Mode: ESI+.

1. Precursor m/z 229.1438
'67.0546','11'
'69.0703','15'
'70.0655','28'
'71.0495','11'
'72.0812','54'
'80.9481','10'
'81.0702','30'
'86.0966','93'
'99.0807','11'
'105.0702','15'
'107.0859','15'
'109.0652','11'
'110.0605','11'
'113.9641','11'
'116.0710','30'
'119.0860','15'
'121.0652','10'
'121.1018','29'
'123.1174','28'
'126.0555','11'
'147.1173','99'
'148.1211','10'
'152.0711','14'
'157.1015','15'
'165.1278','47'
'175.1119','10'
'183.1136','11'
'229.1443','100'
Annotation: Neutral losses: 3 H2O to 175.1119, CH2O2 + H2O to 165.1278. Small ions: 123.1174 C9H15+, 121.1018 C9H13+, 109.0652 C7H9O+, 107.0859 C8H11+, 86.0966 C5H12N+, 81.0702 C6H9+, 72.0812 C4H10N+, 71.0495 C4H7O+, 70.0655 C4H8N+, 69.0703 C5H9+, 67.0546 C5H7+. RT = 0.1 min

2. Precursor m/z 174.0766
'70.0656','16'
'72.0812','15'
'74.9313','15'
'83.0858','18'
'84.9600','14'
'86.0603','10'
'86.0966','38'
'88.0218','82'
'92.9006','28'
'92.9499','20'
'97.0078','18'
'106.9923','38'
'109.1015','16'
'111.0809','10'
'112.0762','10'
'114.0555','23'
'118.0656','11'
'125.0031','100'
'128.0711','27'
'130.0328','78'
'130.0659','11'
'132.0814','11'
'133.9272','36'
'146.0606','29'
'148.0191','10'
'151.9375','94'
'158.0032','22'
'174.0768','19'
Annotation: Best ion formula, uncertain: C7H12NO4+. The call may need more than this one scan. Some main peaks are unassigned, so the spectrum may be mixed. RT = 0.2 min

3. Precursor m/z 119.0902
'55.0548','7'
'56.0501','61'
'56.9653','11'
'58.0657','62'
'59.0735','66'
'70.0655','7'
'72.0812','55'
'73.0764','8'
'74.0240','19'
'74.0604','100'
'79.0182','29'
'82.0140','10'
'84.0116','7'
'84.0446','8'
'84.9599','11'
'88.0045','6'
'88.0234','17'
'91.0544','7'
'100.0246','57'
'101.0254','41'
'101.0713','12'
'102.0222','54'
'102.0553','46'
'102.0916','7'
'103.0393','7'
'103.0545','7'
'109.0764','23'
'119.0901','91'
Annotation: No confident match or formula. RT = 0.2 min

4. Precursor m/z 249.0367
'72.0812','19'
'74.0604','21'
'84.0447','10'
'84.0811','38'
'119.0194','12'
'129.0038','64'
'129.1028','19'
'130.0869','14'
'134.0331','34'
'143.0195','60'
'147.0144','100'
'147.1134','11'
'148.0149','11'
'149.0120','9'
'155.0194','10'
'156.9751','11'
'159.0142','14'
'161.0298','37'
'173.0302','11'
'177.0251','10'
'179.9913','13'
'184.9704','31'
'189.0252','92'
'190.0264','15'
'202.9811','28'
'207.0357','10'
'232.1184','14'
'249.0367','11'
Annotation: Small ions: 84.0447 C4H6NO+. RT = 0.3 min

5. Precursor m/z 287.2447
'60.0562','2'
'70.0655','11' <C4H8N+>
'72.0447','2'
'72.0812','10' <C4H10N+>
'84.0447','2'
'84.0810','8' <C5H10N+>
'86.0967','8' <C5H12N+>
'100.0759','100' <C5H10NO+ (piece *CCCNC(C)=O)>
'101.0793','5'
'110.0717','6' <C5H8N3+>
'114.0666','3'
'115.0871','2'
'116.0710','3'
'118.0867','2'
'126.0555','2'
'129.1028','5' <C6H13N2O+ (piece *CNCCCNC(C)=O)>
'130.0869','3'
'133.0614','2'
'147.1134','2'
'156.1135','2'
'157.0975','2'
'158.0927','2'
'170.0487','2'
'171.1496','86' <C9H19N2O+ (piece *CCCCNCCCNC(C)=O)>
'172.1529','8'
'175.1196','11' <C6H15N4O2+>
'269.2341','4' <C14H29N4O+>
'287.2447','18' <C14H31N4O2+ (precursor)>
Annotation: Likely N1,N12-Diacetylspermine, CC(=O)NCCCNCCCCNCCCNC(C)=O (C14H30N4O2, [M+H]+). Class: Carboximidic acids and derivatives. (p = 0.72). RT = 0.3 min.
Chance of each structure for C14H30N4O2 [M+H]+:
  0.72 N1,N12-Diacetylspermine, CC(=O)NCCCNCCCCNCCCNC(C)=O
  0.28 none of these

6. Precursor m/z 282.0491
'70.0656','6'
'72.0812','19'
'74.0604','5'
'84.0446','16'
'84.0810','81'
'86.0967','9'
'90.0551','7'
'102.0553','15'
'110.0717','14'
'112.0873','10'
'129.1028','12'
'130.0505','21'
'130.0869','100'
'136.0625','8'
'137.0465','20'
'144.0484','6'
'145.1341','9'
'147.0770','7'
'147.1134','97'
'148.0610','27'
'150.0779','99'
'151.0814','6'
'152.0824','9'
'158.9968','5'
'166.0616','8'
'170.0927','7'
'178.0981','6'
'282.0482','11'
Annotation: Small ions: 170.0927 C7H12N3O2+, 150.0779 C6H8N5+, 147.0770 C5H11N2O3+, 130.0869 C6H12NO2+, 130.0505 C5H8NO3+, 129.1028 C6H13N2O+, 112.0873 C5H10N3+, 102.0553 C4H8NO2+, 90.0551 C3H8NO2+, 84.0446 C4H6NO+, 74.0604 C3H8NO+, 72.0812 C4H10N+, 70.0656 C4H8N+. RT = 0.3 min

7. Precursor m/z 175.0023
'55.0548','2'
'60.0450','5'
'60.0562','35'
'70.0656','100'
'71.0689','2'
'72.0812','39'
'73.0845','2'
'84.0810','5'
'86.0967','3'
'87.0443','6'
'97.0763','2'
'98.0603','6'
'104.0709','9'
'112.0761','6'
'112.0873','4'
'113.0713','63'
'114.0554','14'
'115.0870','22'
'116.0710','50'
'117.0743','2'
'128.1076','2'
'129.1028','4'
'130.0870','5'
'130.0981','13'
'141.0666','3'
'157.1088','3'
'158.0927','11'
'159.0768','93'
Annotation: Best ion formula, uncertain: C5H4KN4O+. Another ion of the same compound would help confirm this. Some main peaks are unassigned, so the spectrum may be mixed. RT = 0.3 min

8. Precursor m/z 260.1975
'69.0703','2'
'70.0655','2'
'72.0811','8' <C4H10N+>
'84.0446','6' <C4H6NO+>
'84.0810','100' <C5H10N+>
'85.0843','7'
'86.0966','48' <C5H12N+>
'87.0999','3'
'101.1076','5' <C5H13N2+>
'102.0552','2'
'114.0665','2'
'128.0282','11'
'129.1027','39' <C6H13N2O+>
'130.0504','21' <C5H8NO3+>
'130.0868','23' <C6H12NO2+>
'131.1184','2'
'143.1184','6' <C7H15N2O+>
'147.0769','36' <C5H11N2O3+>
'147.1133','35' <C6H15N2O2+>
'148.0800','2'
'148.1165','3'
'171.1131','2'
'213.1240','2'
'214.1277','2'
'242.1867','2'
'243.1345','2'
'243.1707','9' <C12H23N2O3+>
'260.1973','22' <C12H26N3O3+ (precursor)>
Annotation: Likely H-Lys-Leu-OH, CC(C)CC(NC(=O)C(N)CCCCN)C(=O)O or a close isomer (C12H25N3O3, [M+H]+). Class: Carboxylic acids and derivatives. (p = 0.74). RT = 0.3 min.
Chance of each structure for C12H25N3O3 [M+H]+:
  0.09 Lysyl-Isoleucine, CCC(C)C(NC(=O)C(N)CCCCN)C(=O)O
  0.05 isoleucyl-lysine, CCC(C)C(N)C(=O)NC(CCCCN)C(=O)O
  0.05 H-Lys-Leu-OH, CC(C)CC(NC(=O)C(N)CCCCN)C(=O)O
  0.03 6-amino-2-(2-aminohexanoylamino)hexanoic acid, CCCCC(N)C(=O)NC(CCCCN)C(=O)O
  0.78 none of these

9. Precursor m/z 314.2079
'70.0656','70' <C4H8N+>
'72.0812','13' <C4H10N+>
'84.0446','8' <C4H6NO+>
'84.0810','32' <C5H10N+>
'86.0966','17' <C5H12N+>
'98.0603','8' <C5H8NO+>
'110.0717','12' <C5H8N3+>
'116.0710','17' <C5H10NO2+>
'123.0558','12' <C6H7N2O+>
'124.0763','26' <C7H10NO+>
'126.0919','66' <C7H12NO+>
'129.1028','17' <C6H13N2O+>
'130.0869','15' <C6H12NO2+>
'136.0764','8' <C8H10NO+>
'141.1029','8' <C7H13N2O+>
'143.1185','20' <C7H15N2O+>
'147.1134','7' <C6H15N2O2+>
'154.0867','8' <C8H12NO2+>
'159.0280','13' <C4H5N3O4+•>
'169.1340','9' <C9H17N2O+>
'193.1345','48' <C11H17N2O+>
'209.1292','11' <C11H17N2O2+>
'255.0980','8'
'260.1763','12' <C15H22N3O+>
'278.1869','100' <C15H24N3O2+>
'279.1904','20'
'296.1974','21' <C15H26N3O3+>
'314.2078','8' <C15H28N3O4+ (precursor)>
Annotation: Best ion formula, uncertain: C15H28N3O4+. (p = 0.88). RT = 0.4 min

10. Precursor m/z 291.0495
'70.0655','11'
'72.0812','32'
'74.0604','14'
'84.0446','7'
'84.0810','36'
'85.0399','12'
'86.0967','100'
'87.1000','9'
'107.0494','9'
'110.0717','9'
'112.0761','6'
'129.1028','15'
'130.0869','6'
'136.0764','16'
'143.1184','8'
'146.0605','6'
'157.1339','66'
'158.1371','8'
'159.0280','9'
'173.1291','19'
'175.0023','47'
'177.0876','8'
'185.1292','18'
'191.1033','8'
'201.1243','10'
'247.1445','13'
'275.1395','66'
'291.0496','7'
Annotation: Best ion formula, uncertain: C10H12KN4O4+. Another ion of the same compound would help confirm this. RT = 0.4 min

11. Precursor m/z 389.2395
'70.0655','11' <C4H8N+>
'72.0812','45' <C4H10N+>
'84.0446','21' <C4H6NO+>
'84.0810','85' <C5H10N+>
'86.0966','100' <C5H12N+>
'101.0712','8' <C4H9N2O+>
'102.0552','18' <C4H8NO2+>
'110.0716','13' <C5H8N3+>
'129.0664','8' <C5H9N2O2+>
'129.1028','78' <C6H13N2O+>
'130.0505','29' <C5H8NO3+>
'130.0869','25' <C6H12NO2+>
'137.0464','8' <C5H5N4O+>
'143.1185','13' <C7H15N2O+>
'147.0770','38' <C5H11N2O3+>
'147.1133','28' <C6H15N2O2+>
'148.0610','7' <C5H10NO4+>
'161.0924','8' <C6H13N2O3+>
'173.0926','8' <C7H13N2O3+>
'173.1290','8' <C8H17N2O2+>
'183.1135','8' <C9H15N2O2+>
'197.1294','16' <C10H17N2O2+>
'201.0880','13' <C8H13N2O4+>
'201.1243','12' <C9H17N2O3+>
'215.1394','17' <C10H19N2O3+>
'240.1348','9' <C11H18N3O3+>
'371.2297','8' <C17H31N4O5+>
'389.2395','15' <C17H33N4O6+ (precursor)>
Annotation: Tentatively Lys-Glu-Ile, CCC(C)C(NC(=O)C(CCC(=O)O)NC(=O)C(N)CCCCN)C(=O)O or a related isomer (C17H32N4O6, [M+H]+). Class: Polypeptides. (p = 0.52). RT = 0.5 min

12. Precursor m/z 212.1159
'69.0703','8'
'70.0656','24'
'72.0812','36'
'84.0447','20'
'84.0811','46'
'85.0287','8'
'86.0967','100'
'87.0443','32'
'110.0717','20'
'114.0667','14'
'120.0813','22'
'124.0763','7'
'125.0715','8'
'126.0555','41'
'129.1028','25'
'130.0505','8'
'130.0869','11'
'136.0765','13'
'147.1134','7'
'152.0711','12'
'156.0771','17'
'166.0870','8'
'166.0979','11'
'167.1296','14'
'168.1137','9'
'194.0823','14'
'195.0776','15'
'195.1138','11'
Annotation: Small ions: 166.0979 C8H12N3O+, 156.0771 C6H10N3O2+, 152.0711 C8H10NO2+, 147.1134 C6H15N2O2+, 136.0765 C8H10NO+, 129.1028 C6H13N2O+, 125.0715 C6H9N2O+, 120.0813 C8H10N+, 86.0967 C5H12N+, 84.0811 C5H10N+, 72.0812 C4H10N+, 70.0656 C4H8N+, 69.0703 C5H9+. RT = 0.5 min

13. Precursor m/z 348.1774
'60.0449','6' <C2H6NO+>
'70.0656','5' <C4H8N+>
'72.0812','15' <C4H10N+>
'74.0604','7' <C3H8NO+>
'84.0447','7' <C4H6NO+>
'84.0811','8' <C5H10N+>
'86.0967','100' <C5H12N+>
'87.0555','11' <C3H7N2O+>
'87.1000','12'
'101.0713','4'
'102.0553','8' <C4H8NO2+>
'120.0661','5' <C4H10NO3+>
'128.1076','5' <C7H14NO+>
'129.1028','4' <C6H13N2O+>
'130.0505','8' <C5H8NO3+>
'148.0610','21' <C5H10NO4+>
'155.1184','6' <C8H15N2O+>
'173.1291','90' <C8H17N2O2+>
'174.1325','8'
'183.1136','8' <C9H15N2O2+>
'185.1656','5' <C10H21N2O+>
'186.1691','6'
'187.1449','18' <C9H19N2O2+>
'200.1404','12' <C9H18N3O2+>
'201.1244','32' <C9H17N2O3+>
'215.1396','4' <C10H19N2O3+>
'217.0824','4' <C8H13N2O5+>
'229.1188','6' <C10H17N2O4+>
Annotation: Ion C14H26N3O7+, likely [M+H]+ of C14H25N3O7; structure open. Class: Polypeptides. (p = 0.97). RT = 0.6 min.
Chance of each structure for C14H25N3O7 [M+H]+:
  0.17 Leu-Ser-Glu, CC(C)CC(N)C(=O)NC(CO)C(=O)NC(CCC(=O)O)C(=O)O
  0.83 none of these

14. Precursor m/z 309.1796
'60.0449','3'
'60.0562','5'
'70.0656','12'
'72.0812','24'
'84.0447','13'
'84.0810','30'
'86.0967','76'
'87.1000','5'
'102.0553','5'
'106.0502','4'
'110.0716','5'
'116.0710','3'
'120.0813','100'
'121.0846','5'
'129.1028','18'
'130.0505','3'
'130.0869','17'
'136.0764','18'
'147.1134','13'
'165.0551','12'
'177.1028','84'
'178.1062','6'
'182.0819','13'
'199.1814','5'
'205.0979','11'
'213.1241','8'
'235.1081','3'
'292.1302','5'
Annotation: Small ions: 147.1134 C6H15N2O2+, 130.0869 C6H12NO2+, 129.1028 C6H13N2O+, 120.0813 C8H10N+, 110.0716 C5H8N3+, 86.0967 C5H12N+, 84.0810 C5H10N+, 84.0447 C4H6NO+, 72.0812 C4H10N+, 70.0656 C4H8N+. RT = 0.6 min

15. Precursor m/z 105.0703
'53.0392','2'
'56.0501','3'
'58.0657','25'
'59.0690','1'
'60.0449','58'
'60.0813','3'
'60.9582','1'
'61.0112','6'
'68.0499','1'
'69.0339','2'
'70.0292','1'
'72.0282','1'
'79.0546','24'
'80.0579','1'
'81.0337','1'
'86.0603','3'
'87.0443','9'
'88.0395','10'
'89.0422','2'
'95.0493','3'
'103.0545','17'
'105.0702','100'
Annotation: Ion formula C8H9+; adduct and structure open. This scan alone may not settle the call. RT = 0.7 min

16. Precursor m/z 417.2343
'70.0655','13' <C4H8N+>
'72.0811','58' <C4H10N+>
'74.0603','6' <C3H8NO+>
'84.0446','6' <C4H6NO+>
'84.0810','9' <C5H10N+>
'86.0966','100' <C5H12N+>
'87.1000','7'
'101.0712','7' <C4H9N2O+>
'102.0552','7' <C4H8NO2+>
'110.0716','4' <C5H8N3+>
'116.0709','7' <C5H10NO2+>
'118.0866','4' <C5H12NO2+>
'129.1027','5' <C6H13N2O+>
'132.0661','9' <C5H10NO3+>
'141.0665','5' <C6H9N2O2+>
'143.1183','5' <C7H15N2O+>
'159.0766','4' <C6H11N2O3+>
'171.1132','6' <C8H15N2O2+>
'173.1289','7' <C8H17N2O2+>
'185.1655','38' <C10H21N2O+>
'187.1085','5' <C8H15N2O3+>
'189.1242','4' <C8H17N2O3+>
'201.0879','4' <C8H13N2O4+>
'201.1242','12' <C9H17N2O3+>
'205.0825','8' <C7H13N2O5+>
'213.1603','13' <C11H21N2O2+>
'229.1186','11' <C10H17N2O4+>
'243.1342','5' <C11H19N2O4+>
Annotation: Ion C18H33N4O7+, likely [M+H]+ of C18H32N4O7; structure open. (p = 0.90). RT = 1.1 min

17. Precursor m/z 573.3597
'70.0655','22' <C4H8N+>
'72.0811','100' <C4H10N+>
'84.0447','6' <C4H6NO+>
'84.0810','41' <C5H10N+>
'86.0966','91' <C5H12N+>
'87.0555','6' <C3H7N2O+>
'101.0713','8' <C4H9N2O+>
'116.0710','14' <C5H10NO2+>
'129.1027','51' <C6H13N2O+>
'130.0868','43' <C6H12NO2+>
'147.1133','57' <C6H15N2O2+>
'171.1495','78' <C9H19N2O+>
'172.1529','7'
'185.1656','12' <C10H21N2O+>
'186.1244','23' <C8H16N3O2+>
'199.1450','44' <C10H19N2O2+>
'201.1241','7' <C9H17N2O3+>
'209.0930','6' <C10H13N2O3+>
'214.1194','15' <C9H16N3O3+>
'226.1190','10' <C10H16N3O3+>
'229.1185','6' <C10H17N2O4+>
'229.1550','9' <C11H21N2O3+>
'231.0980','9' <C9H15N2O5+>
'244.1293','8' <C10H18N3O4+>
'245.1135','6' <C10H17N2O5+>
'262.1401','45' <C10H20N3O5+>
'375.2243','25' <C16H31N4O6+>
'573.3605','33' <C26H49N6O8+ (precursor)>
Annotation: Best ion formula, uncertain: C26H49N6O8+. (p = 0.56). RT = 1.1 min

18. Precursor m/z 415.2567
'70.0655','96' <C4H8N+>
'72.0811','49' <C4H10N+>
'84.0810','16' <C5H10N+>
'86.0966','100' <C5H12N+>
'110.0716','8' <C5H8N3+>
'114.0666','7' <C4H8N3O+>
'128.1075','6' <C7H14NO+>
'129.0663','6' <C5H9N2O2+>
'129.1027','10' <C6H13N2O+>
'130.0868','5' <C6H12NO2+>
'133.0613','8' <C4H9N2O3+>
'143.1184','9' <C7H15N2O+>
'147.0769','6' <C5H11N2O3+>
'156.0770','13' <C6H10N3O2+>
'157.1338','6' <C8H17N2O+>
'169.1339','10' <C9H17N2O+>
'171.1131','8' <C8H15N2O2+>
'173.0926','30' <C7H13N2O3+>
'173.1290','10' <C8H17N2O2+>
'185.1292','6' <C9H17N2O2+>
'187.1084','6' <C8H15N2O3+>
'197.1293','11' <C10H17N2O2+>
'199.1814','27' <C11H23N2O+>
'203.1035','10' <C8H15N2O4+>
'215.1394','79' <C10H19N2O3+>
'216.1430','9'
'227.1757','10' <C12H23N2O2+>
'415.2563','7' <C19H35N4O6+ (precursor)>
Annotation: Ion C19H35N4O6+, likely [M+H]+ of C19H34N4O6; structure open. Class: Polypeptides. (p = 0.90). RT = 1.3 min.
Chance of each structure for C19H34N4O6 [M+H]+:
  0.08 CCC(C)C(NC(=O)C(N)CO)C(=O)N1CCCC1C(=O)NC(C(=O)O)C(C)C (in silico)
  0.04 CC(C)CC(NC(=O)C(N)CO)C(=O)N1CCCC1C(=O)NC(C(=O)O)C(C)C (in silico)
  0.88 none of these

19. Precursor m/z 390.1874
'70.0655','19' <C4H8N+>
'72.0812','14' <C4H10N+>
'84.0446','48' <C4H6NO+>
'84.0810','16' <C5H10N+>
'86.0966','100' <C5H12N+>
'87.1000','7'
'102.0552','28' <C4H8NO2+>
'110.0716','7' <C5H8N3+>
'120.0812','8' <C8H10N+>
'129.0664','8' <C5H9N2O2+>
'129.1027','11' <C6H13N2O+>
'130.0505','8' <C5H8NO3+>
'132.1025','71' <C6H14NO2+>
'141.0665','7' <C6H9N2O2+>
'159.0767','9' <C6H11N2O3+>
'167.0819','9' <C8H11N2O2+>
'181.0469','11' <C4H9N2O6+>
'187.0720','11' <C7H11N2O4+>
'195.0774','16' <C9H11N2O3+>
'197.1294','9' <C10H17N2O2+>
'199.1815','11' <C11H23N2O+>
'203.1396','7' <C9H19N2O3+>
'213.0877','14' <C9H13N2O4+>
'231.0979','12' <C9H15N2O5+>
'241.0823','19' <C10H13N2O5+>
'243.1344','12' <C11H19N2O4+>
'244.1290','7' <C10H18N3O4+>
'259.0930','8' <C10H15N2O6+>
Annotation: Tentatively Glu-Glu-Ile, CCC(C)C(NC(=O)C(CCC(=O)O)NC(=O)C(N)CCC(=O)O)C(=O)O or a related isomer (C16H27N3O8, [M+H]+). (p = 0.51). RT = 1.3 min.
Chance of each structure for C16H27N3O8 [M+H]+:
  0.11 Glu-Glu-Ile, CCC(C)C(NC(=O)C(CCC(=O)O)NC(=O)C(N)CCC(=O)O)C(=O)O
  0.08 Glu-Glu-Leu, CC(C)CC(NC(=O)C(CCC(=O)O)NC(=O)C(N)CCC(=O)O)C(=O)O
  0.81 none of these

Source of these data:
Organism: Mus musculus
Mass spectrometer: Q-Exactive
Genotype: Apoe knockout
Material: feces
Study: ApoEKO IHC mousegut
